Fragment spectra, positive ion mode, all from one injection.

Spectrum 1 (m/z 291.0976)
130.0652 785 C9H8N+
146.0602 138 C9H8NO+
159.0919 854 C10H11N2+
170.0601 229 C11H8NO+
184.0759 295 C12H10NO+
185.0709 376 C11H9N2O+
188.0706 535 C11H10NO2+
201.1021 226 C12H13N2O+
227.0817 800 C13H11N2O2+
245.0922 999 C13H13N2O3+
Annotation: Tentatively Malonyltryptophan, O=C(O)CC(=O)NC(Cc1c[nH]c2ccccc12)C(=O)O (C14H14N2O5, [M+H]+). Estimated probability 0.68. Eluted at 147 s.
Ranked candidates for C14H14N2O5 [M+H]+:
- Malonyltryptophan, O=C(O)CC(=O)NC(Cc1c[nH]c2ccccc12)C(=O)O, p=0.68
- something else, p=0.32

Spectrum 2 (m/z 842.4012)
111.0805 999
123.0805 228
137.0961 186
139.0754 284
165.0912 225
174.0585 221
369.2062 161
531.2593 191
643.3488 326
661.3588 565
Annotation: Small ions: 137.0961 C9H13O+, 123.0805 C8H11O+, 111.0805 C7H11O+. No confident formula. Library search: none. Eluted at 159 s.

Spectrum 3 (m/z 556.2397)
131.0491 481 C9H7O+
137.0598 999 C8H9O2+
161.0598 418 C10H9O2+
163.0755 278 C10H11O2+
175.0756 491 C11H11O2+
187.0754 356 C12H11O2+
189.0912 367 C12H13O2+
311.1277 260
323.1277 234
341.1390 225
Annotation: [M+NH4]+ of C26H34O12; a weak lead is COc1cc(C(OC2OC(CO)C(O)C(O)C2O)C(CO)Oc2ccc(C=CCO)cc2OC)ccc1O or something close to it. Estimated probability 0.53. Eluted at 121 s.
Ranked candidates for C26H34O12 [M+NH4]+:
- Citrusin A, COc1cc(C=CCO)ccc1OC(CO)C(O)c1ccc(OC2OC(CO)C(O)C(O)C2O)c(OC)c1, p=0.30
- COc1ccc(C(OC2OC(CO)C(O)C(O)C2O)C(CO)Oc2ccc(C=CCO)cc2OC)cc1O, p=0.13
- COc1cc(C(OC2OC(CO)C(O)C(O)C2O)C(CO)Oc2ccc(C=CCO)cc2OC)ccc1O, p=0.11
- COc1cc(C(O)C(CO)Oc2ccc(C=CCOC3OC(CO)C(O)C(O)C3O)cc2OC)ccc1O, p=0.07
- COc1cc(C(O)C(COC2OC(CO)C(O)C(O)C2O)Oc2ccc(C=CCO)cc2OC)ccc1O, p=0.07
- something else, p=0.32

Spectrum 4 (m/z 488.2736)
85.0286 266 C4H5O2+
97.0285 254 C5H5O2+
101.0962 383 C6H13O+
115.0391 85 C5H7O3+
117.0909 50 C6H13O2+
127.0392 181 C6H7O3+
133.0495 84 C5H9O4+
145.0496 140 C6H9O4+
159.1383 133 C9H19O2+
177.1486 999 C9H21O3+
Annotation: Best ion formula, uncertain: C20H42NO12+. Estimated probability 0.70. Eluted at 137 s.

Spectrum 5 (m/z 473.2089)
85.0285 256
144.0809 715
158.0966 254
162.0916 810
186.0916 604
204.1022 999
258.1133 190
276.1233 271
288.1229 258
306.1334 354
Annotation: Small ions: 158.0966 C11H12N+, 144.0809 C10H10N+, 85.0285 C4H5O2+. Formula candidates: C28H29N2O5+, score 0.15. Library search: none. Eluted at 138 s.

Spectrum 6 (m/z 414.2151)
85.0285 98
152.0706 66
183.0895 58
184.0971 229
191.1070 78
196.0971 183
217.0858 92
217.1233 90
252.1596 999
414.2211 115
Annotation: Small ions: 152.0706 C8H10NO2+, 85.0285 C4H5O2+. No confident formula. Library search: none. Eluted at 162 s.

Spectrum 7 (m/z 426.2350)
85.0285 999 C4H5O2+
97.0285 560 C5H5O2+
97.1013 298 C7H13+
109.0287 93 C6H5O2+
115.0386 392 C5H7O3+
127.0389 595 C6H7O3+
133.0496 440 C5H9O4+
145.0496 908 C6H9O4+
163.0601 227 C6H11O5+
259.0816 96
Annotation: Likely formula C18H32O10 ([M+NH4]+, ion C18H36NO10+). Estimated probability 0.88. Eluted at 141 s.

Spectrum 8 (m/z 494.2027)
85.0285 53 C4H5O2+
107.0491 74 C7H7O+
131.0856 132 C10H11+
145.0647 140 C10H9O+
157.0653 84 C11H9O+
159.0806 450 C11H11O+
185.0597 90 C12H9O2+
203.0704 999 C12H11O3+
221.0813 64 C12H13O4+
297.1129 47 C18H17O4+
Annotation: Best ion formula, uncertain: C24H32NO10+. This ion alone may not settle the call. Estimated probability 0.82. Eluted at 143 s.

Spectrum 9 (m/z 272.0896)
84.0810 79 C5H10N+
106.0627 282 C5H9NNa+
136.0617 28
161.0213 263 C7H6NaO3+
191.1062 20 C12H15O2+
215.0397 19
272.0895 999 precursor
Annotation: Likely formula C13H15NO4 ([M+Na]+, ion C13H15NNaO4+). Estimated probability 0.77. Eluted at 152 s.
Ranked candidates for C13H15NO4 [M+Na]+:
- 1-(3-hydroxybenzoyl)piperidine-2-carboxylic acid, O=C(O)C1CCCCN1C(=O)c1cccc(O)c1, p=0.17
- something else, p=0.83

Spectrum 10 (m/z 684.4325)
83.0494 295 C5H7O+
161.0965 138 C11H13O+
173.1328 253 C13H17+
179.1433 308 C12H19O+
219.1385 301 C14H19O2+
237.1470 369
335.2379 207 C24H31O+
353.2483 785 C24H33O2+
371.2587 612 C24H35O3+
389.2692 999 C24H37O4+
Annotation: Likely formula C36H58O11 ([M+NH4]+, ion C36H62NO11+). Estimated probability 0.88. Eluted at 162 s.

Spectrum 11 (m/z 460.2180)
105.0183 111 C3H5O4+
131.0856 64 C10H11+
159.1170 637 C12H15+
177.1275 999 C12H17O+
Annotation: Best ion formula, uncertain: C19H35NNaO10+. This scan alone may not settle the call. Estimated probability 0.74. Eluted at 157 s.

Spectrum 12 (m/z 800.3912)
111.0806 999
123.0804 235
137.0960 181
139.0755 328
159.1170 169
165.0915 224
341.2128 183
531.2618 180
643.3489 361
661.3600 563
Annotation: Small ions: 165.0915 C10H13O2+, 159.1170 C12H15+, 123.0804 C8H11O+, 111.0806 C7H11O+. No confident formula. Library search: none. Eluted at 137 s.

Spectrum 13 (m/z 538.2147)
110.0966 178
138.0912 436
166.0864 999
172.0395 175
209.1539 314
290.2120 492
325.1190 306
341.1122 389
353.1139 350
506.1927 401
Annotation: Small ions: 110.0966 C7H12N+. No confident formula. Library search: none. Eluted at 166 s.

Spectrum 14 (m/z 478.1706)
131.0491 33 C9H7O+
235.0758 384 C16H11O2+
235.1328 25 C14H19O3+
245.0951 32
248.0837 24
263.1068 262 C18H15O2+
263.1658 28
281.1170 98 C18H17O3+
346.1257 32 C16H21NNaO6+
478.1684 999 precursor
Annotation: Likely formula C21H29NO10 ([M+Na]+, ion C21H29NNaO10+). This ion alone may not settle the call. Estimated probability 0.86. Eluted at 139 s.

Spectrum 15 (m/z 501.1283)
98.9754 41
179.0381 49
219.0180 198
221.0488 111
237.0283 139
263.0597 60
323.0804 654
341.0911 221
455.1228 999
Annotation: Neutral losses: CH2O2 to 455.1228. Formula candidates: C19H25N4O10S+, score 0.14. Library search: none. Eluted at 128 s.

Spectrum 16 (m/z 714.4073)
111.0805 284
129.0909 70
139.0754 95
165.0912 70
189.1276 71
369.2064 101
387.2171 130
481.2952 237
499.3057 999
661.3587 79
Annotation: Ion formula C36H60NO13+; adduct and structure open. Some main peaks are unassigned, so the spectrum may be mixed. Eluted at 177 s.

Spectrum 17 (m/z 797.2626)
115.1027 71
145.0286 275 C9H5O2+
157.0473 337 C5H10NaO4+
177.0547 925 C10H9O3+
223.0107 92
535.7187 71
557.1637 999
673.2163 71 C33H37O15+
681.2137 416 C33H38NaO14+
797.2668 748 precursor
Annotation: Likely formula C38H46O17 ([M+Na]+, ion C38H46NaO17+). Estimated probability 0.74. Eluted at 174 s.

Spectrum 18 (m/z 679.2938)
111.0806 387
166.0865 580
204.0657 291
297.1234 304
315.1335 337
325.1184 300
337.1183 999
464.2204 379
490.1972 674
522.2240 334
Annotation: Small ions: 111.0806 C7H11O+. No confident formula. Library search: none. Eluted at 178 s.

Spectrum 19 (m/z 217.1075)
83.0494 176 C5H7O+
89.0600 77 C4H9O2+
101.0599 135 C5H9O2+
111.0442 624 C6H7O2+
127.0755 41 C7H11O2+
129.0547 175 C6H9O3+
155.0704 999 C8H11O3+
173.0811 888 C8H13O4+
199.0966 99 C10H15O4+
217.1075 687 precursor
Annotation: Tentatively Lactone G (AA-DEG), O=C1CCCCC(=O)OCCOCCO1 (C10H16O5, [M+H]+). Estimated probability 0.62. Eluted at 139 s.
Ranked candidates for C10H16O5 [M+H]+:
- Lactone G (AA-DEG), O=C1CCCCC(=O)OCCOCCO1, p=0.62
- something else, p=0.38

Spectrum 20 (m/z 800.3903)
111.0805 517 C7H11O+
122.0271 169 C3H8NO2S+
123.0805 125 C8H11O+
139.0754 195 C8H11O2+
165.0911 146 C10H13O2+
369.2061 185 C23H29O4+
387.2169 162 C23H31O5+
481.2951 409 C30H41O5+
499.3057 999 C30H43O6+
661.3585 89 C36H53O11+
Annotation: Likely formula C39H61NO14S ([M+H]+, ion C39H62NO14S+). Estimated probability 0.76. Eluted at 167 s.
Ranked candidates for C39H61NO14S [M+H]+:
- CC1(C)C(=O)C(OC2OC(CO)C(O)C(O)C2O)CC2C1=CCC1C2(C)C(=O)CC2(C)C(C(C)(O)C(=O)CC(SCC(N)C(=O)O)C(C)(C)O)C(O)CC12C (in silico), p=0.14
- something else, p=0.86

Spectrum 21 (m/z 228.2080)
112.0216 260
156.1388 531 C9H18NO+
183.1495 999 C10H19N2O+
216.2000 243
Annotation: Best ion formula, uncertain: C12H26N3O+. This scan alone may not settle the call. Estimated probability 0.84. Eluted at 172 s.

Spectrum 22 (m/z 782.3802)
97.0647 122 C6H9O+
111.0806 253 C7H11O+
135.0807 94 C9H11O+
139.0754 191 C8H11O2+
174.0586 130 C7H12NO2S+
369.2076 99 C23H29O4+
387.2155 109
481.2961 241 C30H41O5+
499.3054 261 C30H43O6+
620.3258 999 C33H50NO8S+
Annotation: Likely formula C39H59NO13S ([M+H]+, ion C39H60NO13S+). Likely class: Steroids and steroid derivatives. This scan alone may not settle the call. Estimated probability 0.75. Eluted at 174 s.

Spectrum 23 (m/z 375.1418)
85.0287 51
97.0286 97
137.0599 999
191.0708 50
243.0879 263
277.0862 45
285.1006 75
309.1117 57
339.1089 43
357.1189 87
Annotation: Small ions: 97.0286 C5H5O2+, 85.0287 C4H5O2+. No confident formula. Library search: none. Eluted at 128 s.

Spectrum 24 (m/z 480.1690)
119.0492 748 C8H7O+
137.0600 999 C8H9O2+
151.0756 579 C9H11O2+
151.1120 323 C10H15O+
161.0595 360 C10H9O2+
169.1225 304 C10H17O2+
175.0753 448 C11H11O2+
179.0704 364 C10H11O3+
205.0863 299 C12H13O3+
309.1110 356 C19H17O4+
Annotation: Best ion formula, uncertain: C23H30NO8S+. Estimated probability 0.79. Eluted at 136 s.

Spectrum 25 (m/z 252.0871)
118.0652 58 C8H8N+
120.0808 956 C8H10N+ phenylalanine immonium
146.0601 157 C9H8NO+
188.0707 359 C11H10NO2+
206.0814 999 C11H12NO3+
Annotation: Likely n-carboxyacetyl-d-phenylalanine, O=C(O)CC(=O)NC(Cc1ccccc1)C(=O)O (C12H13NO5, [M+H]+). Likely class: Carboxylic acids and derivatives. Estimated probability 0.75. Eluted at 132 s.
Ranked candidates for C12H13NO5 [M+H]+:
- n-carboxyacetyl-d-phenylalanine, O=C(O)CC(=O)NC(Cc1ccccc1)C(=O)O, p=0.75
- something else, p=0.25

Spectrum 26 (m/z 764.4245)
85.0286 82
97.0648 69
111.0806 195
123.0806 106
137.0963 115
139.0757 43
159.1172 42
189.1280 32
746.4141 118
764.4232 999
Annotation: Neutral losses: H2O to 746.4141. Small ions: 159.1172 C12H15+, 137.0963 C9H13O+, 123.0806 C8H11O+, 111.0806 C7H11O+, 97.0648 C6H9O+, 85.0286 C4H5O2+. No confident formula. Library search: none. Eluted at 167 s.

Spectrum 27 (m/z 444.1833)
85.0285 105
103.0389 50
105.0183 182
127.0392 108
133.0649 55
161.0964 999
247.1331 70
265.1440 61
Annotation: Small ions: 127.0392 C6H7O3+, 105.0183 C3H5O4+, 103.0389 C4H7O3+, 85.0285 C4H5O2+. Formula candidates: C27H26NO5+, score 0.09. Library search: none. Eluted at 160 s.

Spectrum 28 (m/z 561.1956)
113.0211 15 C3H6NaO3+
185.0422 30 C6H10NaO5+
201.0372 32 C6H10NaO6+
202.0602 141 C10H11NaO3+•
203.0527 374 C6H12NaO6+
351.1199 25 C19H20NaO5+
381.1297 24 C20H22NaO6+
561.1948 999 precursor
Annotation: [M+Na]+ of C26H34O12; a weak lead is COc1cc(C(OC2OC(CO)C(O)C(O)C2O)C(CO)Oc2ccc(C=CCO)cc2OC)ccc1O or something close to it. Estimated probability 0.53. Eluted at 132 s.
Ranked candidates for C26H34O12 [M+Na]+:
- COc1cc(C(OC2OC(CO)C(O)C(O)C2O)C(CO)Oc2ccc(C=CCO)cc2OC)ccc1O, p=0.23
- COc1ccc(C(OC2OC(CO)C(O)C(O)C2O)C(CO)Oc2ccc(C=CCO)cc2OC)cc1O, p=0.10
- Citrusin A, COc1cc(C=CCO)ccc1OC(CO)C(O)c1ccc(OC2OC(CO)C(O)C(O)C2O)c(OC)c1, p=0.06
- COc1cc(C(O)C(COC2OC(CO)C(O)C(O)C2O)Oc2ccc(C=CCO)cc2OC)ccc1O, p=0.05
- something else, p=0.56

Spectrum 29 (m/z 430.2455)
81.0701 81 C6H9+
84.0809 65 C5H10N+ tetrahydropyridinium (piperidine type)
99.0442 72 C5H7O2+
102.0914 63 C5H12NO+
115.0391 130 C5H7O3+ (*C(=O)CCC(=O)OC)
123.1168 247 C9H15+
159.0653 271 C7H11O4+ (*CCOC(=O)CCC(=O)OC)
176.0919 43 C7H14NO4+
216.1234 999 C10H18NO4+
430.2443 319 precursor
Annotation: Likely COC(=O)CCC(=O)OCCN1C(C)(C)CC(OC(=O)CCC(=O)OC)CC1(C)C (C21H35NO8, [M+H]+). Estimated probability 0.78. Eluted at 156 s.
Ranked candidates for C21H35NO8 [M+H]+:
- COC(=O)CCC(=O)OCCN1C(C)(C)CC(OC(=O)CCC(=O)OC)CC1(C)C, p=0.78
- something else, p=0.22

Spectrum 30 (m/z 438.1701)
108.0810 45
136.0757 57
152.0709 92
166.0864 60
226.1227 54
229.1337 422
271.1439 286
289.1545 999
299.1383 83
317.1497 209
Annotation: Formula candidates: C20H28N3O6S+, score 0.71. Top candidate: [M+H]+ of C20H27N3O6S. Under C20H28N3O6S+: peaks explained: 317.1497 C17H21N2O4+, 299.1383 C17H19N2O3+, 289.1545 C16H21N2O3+, 271.1439 C16H19N2O2+, 229.1337 C14H17N2O+, 166.0864 C9H12NO2+, 152.0709 C8H10NO2+, 136.0757 C8H10NO+, 108.0810 C7H10N+. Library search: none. Eluted at 145 s.

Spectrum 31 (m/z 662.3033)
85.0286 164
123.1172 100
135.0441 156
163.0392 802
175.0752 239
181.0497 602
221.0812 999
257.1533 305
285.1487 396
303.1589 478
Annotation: Formula candidates: C30H48NO15+, score 0.74. Top candidate: [M+NH4]+ of C30H44O15. Under C30H48NO15+: peaks explained: 303.1589 C18H23O4+, 285.1487 C18H21O3+, 257.1533 C17H21O2+, 221.0812 C12H13O4+, 181.0497 C9H9O4+, 175.0752 C11H11O2+, 163.0392 C9H7O3+, 135.0441 C8H7O2+, 123.1172 C9H15+, 85.0286 C4H5O2+. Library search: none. Eluted at 159 s.

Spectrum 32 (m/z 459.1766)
75.0313 11
91.0636 14
283.1088 18 C11H20N2NaO3S+
301.1194 132
329.1137 68 C12H22N2NaO5S+
343.1302 191 C13H24N2NaO5S+
385.1423 92
441.1657 18 C18H30N2NaO7S+
459.1771 999 precursor
Annotation: Likely formula C18H32N2O8S ([M+Na]+, ion C18H32N2NaO8S+). Estimated probability 0.73. Eluted at 140 s.

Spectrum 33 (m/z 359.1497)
119.0490 176 C8H7O+
137.0598 999 C8H9O2+
147.0441 127 C9H7O2+
149.0599 103 C9H9O2+
151.0756 92 C9H11O2+
161.0596 238 C10H9O2+
162.0678 91
175.0757 320 C11H11O2+
187.0756 201 C12H11O2+
205.0861 132 C12H13O3+
Annotation: Tentatively COc1cc(C(O)C(CO)Oc2ccc(C=CCO)cc2OC)ccc1O (C20H24O7, [M+H-H2O]+). Estimated probability 0.59. Eluted at 134 s.
Ranked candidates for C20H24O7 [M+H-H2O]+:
- COc1cc(C(O)C(CO)Oc2ccc(C=CCO)cc2OC)ccc1O, p=0.59
- something else, p=0.41

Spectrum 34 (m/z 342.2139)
85.0287 67 C4H5O2+
89.0600 303 C4H9O2+
101.0962 150 C6H13O+
103.0390 148 C4H7O3+
107.0704 357 C4H11O3+
137.0600 95 C8H9O2+
138.0632 90
162.0633 69
163.1331 999 C8H19O3+
280.0638 67
Annotation: Likely CCCCOCCOCCOC1OC(CO)C(O)C(O)C1O or a close isomer (C14H28O8, [M+NH4]+). Estimated probability 0.72. Eluted at 133 s.
Ranked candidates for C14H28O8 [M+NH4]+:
- CCCCOCCOCCOC1OC(CO)C(O)C(O)C1O, p=0.72
- something else, p=0.28

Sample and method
Species: Cucumis melo
Mass spectrometer: Q Exactive
Study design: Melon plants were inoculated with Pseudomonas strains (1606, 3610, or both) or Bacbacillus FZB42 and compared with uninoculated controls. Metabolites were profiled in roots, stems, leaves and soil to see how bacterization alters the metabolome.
This injection: material: root; treatment: Pseudomonas 1606
Study: bacterized plants
MassIVE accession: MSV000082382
